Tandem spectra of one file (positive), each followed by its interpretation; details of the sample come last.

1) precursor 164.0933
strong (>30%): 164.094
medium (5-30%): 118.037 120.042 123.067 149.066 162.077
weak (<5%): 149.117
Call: Composition C7H10N5+; not identified further. Retention time: 0.6 min.

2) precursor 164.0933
strong (>30%): 120.043 [C5H4N4+•] 121.045
medium (5-30%): 121.074 123.066 [C5H7N4+ loss of C2H3N] 148.061 [C6H6N5+ loss of CH4] 162.080
Call: [M+H]+ of C7H9N5, probably 6-dimethylaminopurine, CN(C)c1ncnc2nc[nH]c12. Class: Imidazopyrimidines. Retention time: 0.6 min.
Ranked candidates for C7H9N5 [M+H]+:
- 6-dimethylaminopurine, CN(C)c1ncnc2nc[nH]c12 0.76
- other 0.24

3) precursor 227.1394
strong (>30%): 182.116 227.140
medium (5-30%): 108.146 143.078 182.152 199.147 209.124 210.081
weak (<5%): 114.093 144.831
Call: Ion C11H19N2O3+, likely [M+H]+ of C11H18N2O3; structure open. Retention time: 1.6 min.

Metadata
Source: Salinispora goodfellowii
Instrument: 6520 Quadrupole Time-of-Flight LC/MS
Time: day 7
Strain: CNY_666
Extract: ethyl acetate
Setting: isolation site: Madeira Islands
Medium: A1 medium
Project: Salinispora chemotyping project
